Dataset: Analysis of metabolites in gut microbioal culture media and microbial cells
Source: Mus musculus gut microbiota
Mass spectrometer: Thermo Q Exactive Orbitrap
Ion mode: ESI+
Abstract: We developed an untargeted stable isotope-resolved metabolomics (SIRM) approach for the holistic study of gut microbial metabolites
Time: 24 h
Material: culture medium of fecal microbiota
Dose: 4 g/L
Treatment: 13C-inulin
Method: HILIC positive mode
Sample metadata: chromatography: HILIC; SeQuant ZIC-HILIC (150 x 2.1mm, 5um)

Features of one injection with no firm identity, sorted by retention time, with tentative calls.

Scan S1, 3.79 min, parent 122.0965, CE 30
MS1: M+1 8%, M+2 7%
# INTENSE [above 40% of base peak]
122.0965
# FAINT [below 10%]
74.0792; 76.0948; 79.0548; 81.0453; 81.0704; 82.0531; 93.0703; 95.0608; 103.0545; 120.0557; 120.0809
Ion formula C8H12N+; adduct and structure open.

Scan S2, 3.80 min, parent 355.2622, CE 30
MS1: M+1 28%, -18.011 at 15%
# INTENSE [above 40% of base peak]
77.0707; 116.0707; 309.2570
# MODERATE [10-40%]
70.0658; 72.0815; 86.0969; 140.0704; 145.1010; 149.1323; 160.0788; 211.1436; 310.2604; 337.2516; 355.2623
Neutral losses: H2O to 337.2516, CH2O2 to 309.2570. Low-mass fragments fit 149.1323 C11H17+, 145.1010 C11H13+, 116.0707 C5H10NO2+, 86.0969 C5H12N+, 77.0707 C2H9N2O+, 72.0815 C4H10N+, 70.0658 C4H8N+. Formula: undetermined. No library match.

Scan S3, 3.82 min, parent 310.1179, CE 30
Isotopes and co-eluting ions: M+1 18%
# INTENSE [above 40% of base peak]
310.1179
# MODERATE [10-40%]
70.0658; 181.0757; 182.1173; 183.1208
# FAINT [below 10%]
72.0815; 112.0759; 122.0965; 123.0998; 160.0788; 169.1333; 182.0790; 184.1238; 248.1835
Neutral losses: C5H7NO3 to 181.0757. Low-mass fragments fit 122.0965 C8H12N+, 112.0759 C6H10NO+, 72.0815 C4H10N+, 70.0658 C4H8N+. Formula: undetermined. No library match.
